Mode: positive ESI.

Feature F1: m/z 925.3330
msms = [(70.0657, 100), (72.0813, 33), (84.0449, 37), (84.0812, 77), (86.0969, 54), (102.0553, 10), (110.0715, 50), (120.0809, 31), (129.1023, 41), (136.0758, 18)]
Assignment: Small ions: 120.0809 C8H10N+, 110.0715 C5H8N3+, 102.0553 C4H8NO2+, 86.0969 C5H12N+, 84.0812 C5H10N+, 84.0449 C4H6NO+, 72.0813 C4H10N+, 70.0657 C4H8N+. Commonly read as 120.0809 (phenylalanine immonium), 110.0715 (histidine immonium), 86.0969 (leucine or isoleucine immonium), though other structures fit. No formula scored well. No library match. tR 364 s.

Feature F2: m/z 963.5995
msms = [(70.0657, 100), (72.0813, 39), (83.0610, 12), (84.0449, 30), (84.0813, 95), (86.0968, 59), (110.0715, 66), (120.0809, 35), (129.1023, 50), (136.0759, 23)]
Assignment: Small ions: 120.0809 C8H10N+, 110.0715 C5H8N3+, 86.0968 C5H12N+, 84.0813 C5H10N+, 84.0449 C4H6NO+, 83.0610 C4H7N2+, 72.0813 C4H10N+, 70.0657 C4H8N+. Commonly read as 120.0809 (phenylalanine immonium), 110.0715 (histidine immonium), 86.0968 (leucine or isoleucine immonium), though other structures fit. No formula scored well. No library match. tR 366 s.

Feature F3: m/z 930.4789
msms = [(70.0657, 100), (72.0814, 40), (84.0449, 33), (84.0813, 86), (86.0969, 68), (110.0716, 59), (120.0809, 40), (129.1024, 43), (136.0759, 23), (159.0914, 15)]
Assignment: Small ions: 159.0914 C10H11N2+, 120.0809 C8H10N+, 110.0716 C5H8N3+, 86.0969 C5H12N+, 84.0813 C5H10N+, 84.0449 C4H6NO+, 72.0814 C4H10N+, 70.0657 C4H8N+. Commonly read as 159.0914 (tryptophan immonium), 120.0809 (phenylalanine immonium), 110.0716 (histidine immonium), though other structures fit. No formula scored well. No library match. tR 360 s.

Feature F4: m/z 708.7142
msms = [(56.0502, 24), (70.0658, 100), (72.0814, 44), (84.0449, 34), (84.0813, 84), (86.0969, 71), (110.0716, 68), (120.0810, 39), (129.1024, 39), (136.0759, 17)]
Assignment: Small ions: 120.0810 C8H10N+, 110.0716 C5H8N3+, 86.0969 C5H12N+, 84.0813 C5H10N+, 84.0449 C4H6NO+, 72.0814 C4H10N+, 70.0658 C4H8N+, 56.0502 C3H6N+. Commonly read as 120.0810 (phenylalanine immonium), 110.0716 (histidine immonium), 86.0969 (leucine or isoleucine immonium), though other structures fit. No formula scored well. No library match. tR 360 s.

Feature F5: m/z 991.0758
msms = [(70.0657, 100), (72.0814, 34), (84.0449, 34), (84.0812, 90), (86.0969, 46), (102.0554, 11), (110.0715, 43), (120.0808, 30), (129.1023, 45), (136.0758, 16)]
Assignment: Small ions: 120.0808 C8H10N+, 110.0715 C5H8N3+, 102.0554 C4H8NO2+, 86.0969 C5H12N+, 84.0812 C5H10N+, 84.0449 C4H6NO+, 72.0814 C4H10N+, 70.0657 C4H8N+. Commonly read as 120.0808 (phenylalanine immonium), 110.0715 (histidine immonium), 86.0969 (leucine or isoleucine immonium), though other structures fit. No formula scored well. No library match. tR 367 s.

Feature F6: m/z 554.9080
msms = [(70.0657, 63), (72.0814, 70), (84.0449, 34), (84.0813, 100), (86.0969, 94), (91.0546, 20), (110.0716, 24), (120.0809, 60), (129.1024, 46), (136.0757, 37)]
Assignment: Small ions: 120.0809 C8H10N+, 91.0546 C7H7+, 86.0969 C5H12N+, 84.0813 C5H10N+, 84.0449 C4H6NO+, 72.0814 C4H10N+, 70.0657 C4H8N+. Commonly read as 120.0809 (phenylalanine immonium), 91.0546 (benzyl or tropylium), 86.0969 (leucine or isoleucine immonium), though other structures fit. No formula scored well. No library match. tR 362 s.

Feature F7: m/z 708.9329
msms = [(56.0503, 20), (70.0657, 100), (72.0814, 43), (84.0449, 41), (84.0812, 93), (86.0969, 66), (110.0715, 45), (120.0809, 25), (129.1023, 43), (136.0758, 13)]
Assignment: Small ions: 120.0809 C8H10N+, 110.0715 C5H8N3+, 86.0969 C5H12N+, 84.0812 C5H10N+, 84.0449 C4H6NO+, 72.0814 C4H10N+, 70.0657 C4H8N+, 56.0503 C3H6N+. Commonly read as 120.0809 (phenylalanine immonium), 110.0715 (histidine immonium), 86.0969 (leucine or isoleucine immonium), though other structures fit. No formula scored well. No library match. tR 367 s.

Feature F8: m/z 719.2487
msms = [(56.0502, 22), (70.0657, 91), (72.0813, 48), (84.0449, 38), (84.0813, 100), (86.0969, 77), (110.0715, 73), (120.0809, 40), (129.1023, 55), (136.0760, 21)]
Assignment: Small ions: 120.0809 C8H10N+, 110.0715 C5H8N3+, 86.0969 C5H12N+, 84.0813 C5H10N+, 84.0449 C4H6NO+, 72.0813 C4H10N+, 70.0657 C4H8N+, 56.0502 C3H6N+. Commonly read as 120.0809 (phenylalanine immonium), 110.0715 (histidine immonium), 86.0969 (leucine or isoleucine immonium), though other structures fit. No formula scored well. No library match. tR 366 s.

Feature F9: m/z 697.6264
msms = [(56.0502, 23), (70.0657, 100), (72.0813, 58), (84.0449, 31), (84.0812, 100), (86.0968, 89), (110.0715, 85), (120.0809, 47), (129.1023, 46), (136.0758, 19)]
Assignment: Small ions: 120.0809 C8H10N+, 110.0715 C5H8N3+, 86.0968 C5H12N+, 84.0812 C5H10N+, 84.0449 C4H6NO+, 72.0813 C4H10N+, 70.0657 C4H8N+, 56.0502 C3H6N+. Commonly read as 120.0809 (phenylalanine immonium), 110.0715 (histidine immonium), 86.0968 (leucine or isoleucine immonium), though other structures fit. No formula scored well. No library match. tR 363 s.

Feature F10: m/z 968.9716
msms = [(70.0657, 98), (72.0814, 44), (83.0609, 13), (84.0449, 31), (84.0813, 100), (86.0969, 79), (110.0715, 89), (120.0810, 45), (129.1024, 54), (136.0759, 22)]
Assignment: Small ions: 120.0810 C8H10N+, 110.0715 C5H8N3+, 86.0969 C5H12N+, 84.0813 C5H10N+, 84.0449 C4H6NO+, 83.0609 C4H7N2+, 72.0814 C4H10N+, 70.0657 C4H8N+. Commonly read as 120.0810 (phenylalanine immonium), 110.0715 (histidine immonium), 86.0969 (leucine or isoleucine immonium), though other structures fit. No formula scored well. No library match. tR 359 s.

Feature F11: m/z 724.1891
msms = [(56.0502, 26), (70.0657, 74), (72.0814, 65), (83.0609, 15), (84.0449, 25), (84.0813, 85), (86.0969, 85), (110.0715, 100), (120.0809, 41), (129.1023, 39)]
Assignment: Small ions: 120.0809 C8H10N+, 110.0715 C5H8N3+, 86.0969 C5H12N+, 84.0813 C5H10N+, 84.0449 C4H6NO+, 83.0609 C4H7N2+, 72.0814 C4H10N+, 70.0657 C4H8N+, 56.0502 C3H6N+. Commonly read as 120.0809 (phenylalanine immonium), 110.0715 (histidine immonium), 86.0969 (leucine or isoleucine immonium), though other structures fit. No formula scored well. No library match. tR 359 s.

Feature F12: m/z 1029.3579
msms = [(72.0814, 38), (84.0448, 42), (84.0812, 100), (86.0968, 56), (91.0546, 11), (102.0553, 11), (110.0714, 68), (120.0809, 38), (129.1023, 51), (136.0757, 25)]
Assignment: Small ions: 120.0809 C8H10N+, 110.0714 C5H8N3+, 102.0553 C4H8NO2+, 91.0546 C7H7+, 86.0968 C5H12N+, 84.0812 C5H10N+, 84.0448 C4H6NO+, 72.0814 C4H10N+. Commonly read as 120.0809 (phenylalanine immonium), 110.0714 (histidine immonium), 86.0968 (leucine or isoleucine immonium), though other structures fit. No formula scored well. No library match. tR 366 s.

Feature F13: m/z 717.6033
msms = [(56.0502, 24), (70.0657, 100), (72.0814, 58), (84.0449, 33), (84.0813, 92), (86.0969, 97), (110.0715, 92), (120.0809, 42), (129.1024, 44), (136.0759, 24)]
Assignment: Small ions: 120.0809 C8H10N+, 110.0715 C5H8N3+, 86.0969 C5H12N+, 84.0813 C5H10N+, 84.0449 C4H6NO+, 72.0814 C4H10N+, 70.0657 C4H8N+, 56.0502 C3H6N+. Commonly read as 120.0809 (phenylalanine immonium), 110.0715 (histidine immonium), 86.0969 (leucine or isoleucine immonium), though other structures fit. No formula scored well. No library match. tR 359 s.

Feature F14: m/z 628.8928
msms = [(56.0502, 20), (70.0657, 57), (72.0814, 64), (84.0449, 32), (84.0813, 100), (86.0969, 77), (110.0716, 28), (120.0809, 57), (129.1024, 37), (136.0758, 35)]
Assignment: Small ions: 120.0809 C8H10N+, 110.0716 C5H8N3+, 86.0969 C5H12N+, 84.0813 C5H10N+, 84.0449 C4H6NO+, 72.0814 C4H10N+, 70.0657 C4H8N+, 56.0502 C3H6N+. Commonly read as 120.0809 (phenylalanine immonium), 110.0716 (histidine immonium), 86.0969 (leucine or isoleucine immonium), though other structures fit. No formula scored well. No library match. tR 361 s.

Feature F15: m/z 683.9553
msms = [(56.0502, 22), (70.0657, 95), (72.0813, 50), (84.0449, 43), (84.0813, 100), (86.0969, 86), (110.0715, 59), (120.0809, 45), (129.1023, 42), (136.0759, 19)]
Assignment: Small ions: 120.0809 C8H10N+, 110.0715 C5H8N3+, 86.0969 C5H12N+, 84.0813 C5H10N+, 84.0449 C4H6NO+, 72.0813 C4H10N+, 70.0657 C4H8N+, 56.0502 C3H6N+. Commonly read as 120.0809 (phenylalanine immonium), 110.0715 (histidine immonium), 86.0969 (leucine or isoleucine immonium), though other structures fit. No formula scored well. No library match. tR 361 s.

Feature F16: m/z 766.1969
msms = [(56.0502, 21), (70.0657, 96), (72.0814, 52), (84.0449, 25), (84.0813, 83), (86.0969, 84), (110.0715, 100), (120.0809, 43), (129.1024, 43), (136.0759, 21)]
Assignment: Small ions: 120.0809 C8H10N+, 110.0715 C5H8N3+, 86.0969 C5H12N+, 84.0813 C5H10N+, 84.0449 C4H6NO+, 72.0814 C4H10N+, 70.0657 C4H8N+, 56.0502 C3H6N+. Commonly read as 120.0809 (phenylalanine immonium), 110.0715 (histidine immonium), 86.0969 (leucine or isoleucine immonium), though other structures fit. No formula scored well. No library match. tR 360 s.

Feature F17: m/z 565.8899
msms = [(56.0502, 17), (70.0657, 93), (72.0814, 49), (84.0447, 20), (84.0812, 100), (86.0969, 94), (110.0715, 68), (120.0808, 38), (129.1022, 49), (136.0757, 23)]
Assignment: Small ions: 120.0808 C8H10N+, 110.0715 C5H8N3+, 86.0969 C5H12N+, 84.0812 C5H10N+, 84.0447 C4H6NO+, 72.0814 C4H10N+, 70.0657 C4H8N+, 56.0502 C3H6N+. Commonly read as 120.0808 (phenylalanine immonium), 110.0715 (histidine immonium), 86.0969 (leucine or isoleucine immonium), though other structures fit. No formula scored well. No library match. tR 365 s.

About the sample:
Organism: Golden Syrian hamster
Acquired on: Q Exactive Plus
Treatment: antibiotics
Method: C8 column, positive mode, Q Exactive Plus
Material: gut
Health: infected with Leishmania donovani
Study: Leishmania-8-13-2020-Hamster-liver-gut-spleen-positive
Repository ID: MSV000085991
